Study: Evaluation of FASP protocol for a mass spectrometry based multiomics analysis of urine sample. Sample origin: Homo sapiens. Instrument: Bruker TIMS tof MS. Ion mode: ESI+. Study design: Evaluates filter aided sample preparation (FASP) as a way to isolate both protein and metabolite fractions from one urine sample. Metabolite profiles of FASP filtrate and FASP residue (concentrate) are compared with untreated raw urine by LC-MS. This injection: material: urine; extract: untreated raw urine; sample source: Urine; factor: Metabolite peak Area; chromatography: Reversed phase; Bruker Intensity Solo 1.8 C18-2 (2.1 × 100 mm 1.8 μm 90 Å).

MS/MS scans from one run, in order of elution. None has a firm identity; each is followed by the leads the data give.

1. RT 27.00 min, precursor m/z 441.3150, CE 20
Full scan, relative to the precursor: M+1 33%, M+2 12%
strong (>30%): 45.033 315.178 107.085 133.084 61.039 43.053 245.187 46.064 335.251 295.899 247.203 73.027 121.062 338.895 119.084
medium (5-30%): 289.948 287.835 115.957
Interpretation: Fragments with one fitting formula: 73.027 C3H5O2+, 46.064 C2H8N+, 45.033 C2H5O+, 43.053 C3H7+. No formula scored well. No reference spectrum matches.

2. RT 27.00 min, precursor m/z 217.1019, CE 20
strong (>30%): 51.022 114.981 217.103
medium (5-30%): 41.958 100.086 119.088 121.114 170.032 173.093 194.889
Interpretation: Likely inorganic or metal-containing ion. This scan alone may not settle the call.

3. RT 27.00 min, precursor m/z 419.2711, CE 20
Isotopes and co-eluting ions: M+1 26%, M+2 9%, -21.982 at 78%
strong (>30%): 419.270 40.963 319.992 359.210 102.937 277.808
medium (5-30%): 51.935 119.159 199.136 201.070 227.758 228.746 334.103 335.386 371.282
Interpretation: Tentative composition C23H40NaO5+. This ion alone may not settle the call. Some main peaks are unassigned, so the spectrum may be mixed.

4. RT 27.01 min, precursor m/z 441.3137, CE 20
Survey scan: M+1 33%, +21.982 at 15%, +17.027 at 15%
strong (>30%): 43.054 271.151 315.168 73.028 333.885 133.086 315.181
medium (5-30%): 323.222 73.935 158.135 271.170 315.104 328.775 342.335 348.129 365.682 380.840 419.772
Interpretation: Fragments with one fitting formula: 73.028 C3H5O2+, 43.054 C3H7+. No formula scored well. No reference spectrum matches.

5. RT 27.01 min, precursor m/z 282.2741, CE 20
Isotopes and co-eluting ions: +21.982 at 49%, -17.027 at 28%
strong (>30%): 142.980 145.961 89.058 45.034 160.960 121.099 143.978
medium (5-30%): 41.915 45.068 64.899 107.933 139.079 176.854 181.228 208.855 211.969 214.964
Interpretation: Tentative composition C18H36NO+. This scan alone may not settle the call. Some main peaks are unassigned, so the spectrum may be mixed.

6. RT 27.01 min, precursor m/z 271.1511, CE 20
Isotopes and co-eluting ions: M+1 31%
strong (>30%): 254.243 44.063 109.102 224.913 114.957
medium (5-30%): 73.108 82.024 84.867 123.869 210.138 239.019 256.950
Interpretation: Tentative composition C14H23O5+. Possibly formed in the source. Some main peaks are unassigned, so the spectrum may be mixed.

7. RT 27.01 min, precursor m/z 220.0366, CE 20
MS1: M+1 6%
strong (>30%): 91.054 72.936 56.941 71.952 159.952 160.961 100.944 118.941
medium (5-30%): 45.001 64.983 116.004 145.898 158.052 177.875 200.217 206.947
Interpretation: Likely inorganic or metal-containing ion.

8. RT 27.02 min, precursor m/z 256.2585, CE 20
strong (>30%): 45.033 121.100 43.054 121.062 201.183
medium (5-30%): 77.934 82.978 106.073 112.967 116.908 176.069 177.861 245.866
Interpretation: Fragments with one fitting formula: 45.033 C2H5O+, 43.054 C3H7+. No formula scored well. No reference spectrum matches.
